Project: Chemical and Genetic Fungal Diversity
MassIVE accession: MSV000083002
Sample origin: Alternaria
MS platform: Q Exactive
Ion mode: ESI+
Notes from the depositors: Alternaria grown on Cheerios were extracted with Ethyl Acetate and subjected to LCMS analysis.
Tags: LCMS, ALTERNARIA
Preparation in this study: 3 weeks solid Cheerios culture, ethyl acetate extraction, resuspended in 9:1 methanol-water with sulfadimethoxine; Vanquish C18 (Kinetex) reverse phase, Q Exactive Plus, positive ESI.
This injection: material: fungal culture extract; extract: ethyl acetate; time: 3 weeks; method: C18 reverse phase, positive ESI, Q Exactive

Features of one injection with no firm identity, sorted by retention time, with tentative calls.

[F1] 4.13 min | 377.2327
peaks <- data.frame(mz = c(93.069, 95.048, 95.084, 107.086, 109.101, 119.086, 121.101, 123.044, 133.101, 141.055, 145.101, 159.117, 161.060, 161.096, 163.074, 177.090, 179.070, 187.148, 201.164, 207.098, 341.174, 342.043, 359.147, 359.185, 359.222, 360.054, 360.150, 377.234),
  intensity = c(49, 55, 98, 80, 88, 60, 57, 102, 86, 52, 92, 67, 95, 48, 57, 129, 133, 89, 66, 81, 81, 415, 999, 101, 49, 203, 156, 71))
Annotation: Composition C22H33O5+; not identified further. A better scan would help confirm this. Much of the strong signal is not assigned to this ion.

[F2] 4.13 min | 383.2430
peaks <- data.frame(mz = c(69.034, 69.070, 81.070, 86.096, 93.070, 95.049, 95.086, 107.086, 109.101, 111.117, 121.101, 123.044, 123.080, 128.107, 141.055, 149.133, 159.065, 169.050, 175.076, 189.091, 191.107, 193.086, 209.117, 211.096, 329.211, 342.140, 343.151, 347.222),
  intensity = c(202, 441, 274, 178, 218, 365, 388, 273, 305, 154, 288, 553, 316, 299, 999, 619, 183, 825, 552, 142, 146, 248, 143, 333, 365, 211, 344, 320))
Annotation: Mass differences fit 2 H2O to 347.222, 3 H2O to 329.211. By mass alone: 169.050 C8H9O4+, 159.065 C7H11O4+, 149.133 C11H17+, 141.055 C7H9O3+, 128.107 C7H14NO+, 123.080 C8H11O+, 123.044 C7H7O2+, 121.101 C9H13+, 111.117 C8H15+, 109.101 C8H13+, 107.086 C8H11+, 95.086 C7H11+, 95.049 C6H7O+, 93.070 C7H9+, 86.096 C5H12N+, 81.070 C6H9+, 69.070 C5H9+, 69.034 C4H5O+. Possible markers: 86.096 (leucine or isoleucine immonium). No confident formula. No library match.

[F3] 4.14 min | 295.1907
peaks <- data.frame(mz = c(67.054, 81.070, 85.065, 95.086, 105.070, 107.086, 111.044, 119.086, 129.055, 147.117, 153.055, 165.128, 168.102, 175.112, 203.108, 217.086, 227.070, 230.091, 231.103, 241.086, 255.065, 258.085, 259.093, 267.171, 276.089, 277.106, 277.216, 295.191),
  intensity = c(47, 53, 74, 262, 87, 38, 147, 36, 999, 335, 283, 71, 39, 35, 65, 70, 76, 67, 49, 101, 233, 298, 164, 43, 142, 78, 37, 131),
  assignment = c("C5H7+", "C6H9+", "C5H9O+", "C7H11+", "C8H9+", NA, "C6H7O2+", NA, "C6H9O3+", "C11H15+", "C8H9O3+", "C11H17O+", NA, NA, NA, NA, NA, NA, NA, NA, NA, NA, NA, NA, NA, NA, NA, "precursor"))
Annotation: Likely formula C17H26O4 ([M+H]+, ion C17H27O4+). Likely class: Prenol lipids. A better scan would help confirm this. (p = 0.88)

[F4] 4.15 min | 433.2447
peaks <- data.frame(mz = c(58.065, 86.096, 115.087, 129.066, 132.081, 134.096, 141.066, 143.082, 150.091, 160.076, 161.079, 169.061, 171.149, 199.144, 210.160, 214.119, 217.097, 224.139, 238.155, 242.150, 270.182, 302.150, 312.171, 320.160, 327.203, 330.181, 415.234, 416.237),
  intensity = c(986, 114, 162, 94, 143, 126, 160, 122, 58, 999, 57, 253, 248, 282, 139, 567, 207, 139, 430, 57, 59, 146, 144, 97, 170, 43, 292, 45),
  assignment = c("C3H8N+", "C5H12N+", "C5H11N2O+", "C5H9N2O2+", "C9H10N+", "C9H12N+", "C6H9N2O2+", "C6H11N2O2+", "C9H12NO+", "C10H10NO+", NA, "C7H9N2O3+", "C9H19N2O+", "C10H19N2O2+", "C11H20N3O+", "C9H16N3O3+", "C12H13N2O2+", "C11H18N3O2+", "C12H20N3O2+", "C11H20N3O3+", "C13H24N3O3+", "C16H20N3O3+", "C18H22N3O2+", "C16H22N3O4+", "C15H27N4O4+", "C18H24N3O3+", "C22H31N4O4+", NA))
Annotation: Tentatively CC(C)CC1NC(=O)C(C)N(C)C(=O)CNC(=O)C(C(O)c2ccccc2)N(C)C1=O or a related isomer (C22H32N4O5, [M+H]+). Likely class: Carboxylic acids and derivatives. (p = 0.66).
Ranked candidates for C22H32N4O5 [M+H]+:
  CC(C)CC1NC(=O)C(C)N(C)C(=O)CNC(=O)C(C(O)c2ccccc2)N(C)C1=O: 0.66
  not listed: 0.34

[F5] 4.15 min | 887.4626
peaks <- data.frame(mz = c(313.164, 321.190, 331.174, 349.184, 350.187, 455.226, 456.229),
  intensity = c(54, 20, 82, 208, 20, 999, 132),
  assignment = c("C15H22N4NaO2+", NA, NA, NA, NA, NA, NA))
Annotation: Tentatively CC(C)CC1NC(=O)C(C)N(C)C(=O)CNC(=O)C(C(O)c2ccccc2)N(C)C1=O or a related isomer (C22H32N4O5, [2M+Na]+). Likely class: Carboxylic acids and derivatives. Another ion of the same compound would help confirm this. (p = 0.58)

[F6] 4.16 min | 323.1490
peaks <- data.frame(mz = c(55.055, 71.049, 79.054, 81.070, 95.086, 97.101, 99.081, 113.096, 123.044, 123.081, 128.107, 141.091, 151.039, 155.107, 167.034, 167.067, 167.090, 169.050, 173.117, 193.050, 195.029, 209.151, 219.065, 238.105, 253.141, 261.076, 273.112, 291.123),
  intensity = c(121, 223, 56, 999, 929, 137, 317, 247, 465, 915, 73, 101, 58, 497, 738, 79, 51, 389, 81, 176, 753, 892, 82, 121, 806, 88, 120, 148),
  assignment = c("C4H7+", "C4H7O+", "C6H7+", "C6H9+", "C7H11+", "C7H13+", "C6H11O+", "C7H13O+", "C7H7O2+", "C8H11O+", NA, "C8H13O2+", "C8H7O3+", "C9H15O2+", "C8H7O4+", NA, NA, "C8H9O4+", "C9H17O3+", "C10H9O4+", "C9H7O5+", NA, "C12H11O4+", NA, NA, "C14H13O5+", "C16H17O4+", "C16H19O5+"))
Annotation: Likely COC1CCCC(C)OC(=O)Cc2cc(O)cc(O)c2C(=O)C1 or a close isomer (C17H22O6, [M+H]+). (p = 0.77).
Ranked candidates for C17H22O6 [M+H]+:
  COC1CCCC(C)OC(=O)Cc2cc(O)cc(O)c2C(=O)C1: 0.37
  COC1CCC(=O)c2c(O)cc(O)cc2CC(=O)OC(C)CC1: 0.05
  7-methoxyresorcylide, COC1CCCC(C)OC(=O)c2c(O)cc(O)cc2CC(=O)C1: 0.03
  not listed: 0.55

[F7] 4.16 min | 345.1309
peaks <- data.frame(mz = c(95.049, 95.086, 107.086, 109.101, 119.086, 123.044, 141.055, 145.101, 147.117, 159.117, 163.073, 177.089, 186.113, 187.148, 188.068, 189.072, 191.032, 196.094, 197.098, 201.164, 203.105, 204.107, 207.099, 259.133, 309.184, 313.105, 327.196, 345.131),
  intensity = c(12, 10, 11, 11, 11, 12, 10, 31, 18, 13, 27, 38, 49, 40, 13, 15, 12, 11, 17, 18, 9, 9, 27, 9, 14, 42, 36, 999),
  assignment = c("C6H7O+", "C7H11+", "C8H11+", "C8H13+", "C9H11+", "C7H7O2+", "C7H9O3+", "C11H13+", "C11H15+", "C12H15+", "C8H12NaO2+", "C9H14NaO2+", NA, "C14H19+", NA, NA, "C8H8NaO4+", NA, NA, NA, NA, NA, "C10H16NaO3+", "C16H19O3+", NA, "C16H18NaO5+", NA, "precursor"))
Annotation: Likely formula C17H22O6 ([M+Na]+, ion C17H22NaO6+). (p = 0.79)

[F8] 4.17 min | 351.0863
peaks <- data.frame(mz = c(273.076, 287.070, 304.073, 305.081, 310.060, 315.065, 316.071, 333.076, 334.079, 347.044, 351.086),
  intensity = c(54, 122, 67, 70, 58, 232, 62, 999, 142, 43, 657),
  assignment = c(NA, "C19H11O3+", NA, "C19H13O4+", NA, "C20H11O4+", NA, "C20H13O5+", NA, NA, "precursor"))
Annotation: Likely formula C20H14O6 ([M+H]+, ion C20H15O6+). (p = 0.87).
Ranked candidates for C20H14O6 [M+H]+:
  4,7,8,9,10-pentahydroxy-8,9-dihydro-7H-perylen-3-one, O=C1C=Cc2c3ccc(O)c4c3c(c3ccc(O)c1c23)C(O)C(O)C4O: 0.23
  Stemphyltoxin II, O=C1CCC2(O)c3c(ccc(O)c31)-c1ccc(O)c3c1C2C1OC1C3=O: 0.20
  Alteichin, O=C1CC(O)C2c3c(ccc(O)c31)-c1ccc(O)c3c1C2(O)C=CC3=O: 0.16
  not listed: 0.41

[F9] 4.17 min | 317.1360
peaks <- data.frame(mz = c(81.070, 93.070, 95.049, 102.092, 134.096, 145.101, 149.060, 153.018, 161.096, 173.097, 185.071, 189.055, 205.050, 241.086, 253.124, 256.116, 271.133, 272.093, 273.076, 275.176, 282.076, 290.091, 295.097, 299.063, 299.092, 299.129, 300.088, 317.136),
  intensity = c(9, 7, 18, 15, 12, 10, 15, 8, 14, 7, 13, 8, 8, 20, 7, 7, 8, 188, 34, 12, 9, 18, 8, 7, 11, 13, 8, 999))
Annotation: Composition C16H22NaO5+; not identified further. Another ion of the same compound would help confirm this.

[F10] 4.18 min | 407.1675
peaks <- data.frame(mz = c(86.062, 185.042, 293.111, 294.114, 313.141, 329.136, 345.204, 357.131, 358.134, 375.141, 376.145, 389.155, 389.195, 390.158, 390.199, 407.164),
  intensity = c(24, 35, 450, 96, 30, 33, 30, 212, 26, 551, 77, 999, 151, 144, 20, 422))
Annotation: Best ion formula, uncertain: C19H28NaO8+. A better scan would help confirm this.

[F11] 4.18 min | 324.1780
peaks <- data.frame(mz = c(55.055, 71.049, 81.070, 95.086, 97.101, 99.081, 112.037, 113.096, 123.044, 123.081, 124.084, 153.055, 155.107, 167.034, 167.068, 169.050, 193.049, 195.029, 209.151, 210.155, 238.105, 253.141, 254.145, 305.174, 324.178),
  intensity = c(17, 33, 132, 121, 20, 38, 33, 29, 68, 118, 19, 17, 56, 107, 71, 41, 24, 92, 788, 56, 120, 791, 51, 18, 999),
  assignment = c(NA, "C4H7O+", "C6H9+", "C7H11+", NA, "C6H11O+", "C3H7NNaO2+", NA, "C7H7O2+", "C8H11O+", NA, NA, "C9H15O2+", "C8H7O4+", "C7H12NaO3+", "C8H9O4+", NA, NA, "C11H22NaO2+", NA, "C10H17NNaO4+", "C12H22NaO4+", NA, NA, "precursor"))
Annotation: Likely formula C15H27NO5 ([M+Na]+, ion C15H27NNaO5+). A better scan would help confirm this. (p = 0.78)

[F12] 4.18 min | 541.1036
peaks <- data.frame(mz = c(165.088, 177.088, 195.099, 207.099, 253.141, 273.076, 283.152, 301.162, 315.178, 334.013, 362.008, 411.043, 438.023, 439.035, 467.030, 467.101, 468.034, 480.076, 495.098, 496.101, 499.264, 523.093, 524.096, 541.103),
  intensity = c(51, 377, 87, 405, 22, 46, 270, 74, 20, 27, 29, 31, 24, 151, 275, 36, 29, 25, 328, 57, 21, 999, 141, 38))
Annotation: Mass differences fit H2O to 523.093, CH2O2 to 495.098. No confident formula. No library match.

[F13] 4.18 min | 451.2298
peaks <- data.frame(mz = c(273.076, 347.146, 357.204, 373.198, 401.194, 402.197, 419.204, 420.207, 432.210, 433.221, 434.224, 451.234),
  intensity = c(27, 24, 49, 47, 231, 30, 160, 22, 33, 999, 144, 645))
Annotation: Mass differences fit CH4O to 419.204. Ranked ion formulas (unconfirmed): C22H36NaO8+ (64% of fragment height). Top candidate: [M+Na]+ of C22H36O8. If C22H36NaO8+: assigned ions: 433.221 C22H34NaO7+, 419.204 C21H32NaO7+, 373.198 C20H30NaO5+, 357.204 C20H30NaO4+. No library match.

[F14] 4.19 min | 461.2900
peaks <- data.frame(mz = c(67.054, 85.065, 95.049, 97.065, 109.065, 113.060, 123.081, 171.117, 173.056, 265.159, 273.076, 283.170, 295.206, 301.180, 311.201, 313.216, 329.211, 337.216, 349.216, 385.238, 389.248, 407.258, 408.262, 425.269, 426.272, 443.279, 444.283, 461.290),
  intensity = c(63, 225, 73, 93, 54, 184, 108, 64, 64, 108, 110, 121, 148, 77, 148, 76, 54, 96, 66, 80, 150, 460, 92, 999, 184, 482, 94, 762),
  assignment = c("C5H7+", "C5H9O+", "C6H7O+", "C6H9O+", "C7H9O+", "C6H9O2+", "C8H11O+", "C13H15+", NA, NA, NA, "C19H23O2+", "C21H27O+", "C19H25O3+", "C21H27O2+", "C21H29O2+", "C21H29O3+", NA, "C24H29O2+", "C24H33O4+", "C27H33O2+", "C27H35O3+", NA, "C27H37O4+", NA, "C27H39O5+", NA, "precursor"))
Annotation: Likely formula C27H40O6 ([M+H]+, ion C27H41O6+). (p = 0.76)

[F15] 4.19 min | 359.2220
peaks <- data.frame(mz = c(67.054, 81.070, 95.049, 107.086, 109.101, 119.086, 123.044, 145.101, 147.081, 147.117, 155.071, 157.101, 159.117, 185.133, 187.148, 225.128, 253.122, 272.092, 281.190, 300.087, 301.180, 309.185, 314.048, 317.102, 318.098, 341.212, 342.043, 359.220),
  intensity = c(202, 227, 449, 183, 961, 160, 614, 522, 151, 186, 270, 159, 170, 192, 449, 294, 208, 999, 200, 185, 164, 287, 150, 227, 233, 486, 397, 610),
  assignment = c("C5H7+", "C6H9+", "C6H7O+", "C8H11+", "C8H13+", "C9H11+", "C7H7O2+", "C11H13+", "C10H11O+", "C11H15+", "C8H11O3+", "C12H13+", "C12H15+", "C14H17+", "C14H19+", "C16H17O+", NA, NA, "C20H25O+", NA, "C19H25O3+", "C21H25O2+", NA, NA, NA, "C22H29O3+", NA, "precursor"))
Annotation: Composition C22H31O4+; not identified further. (p = 1.00)
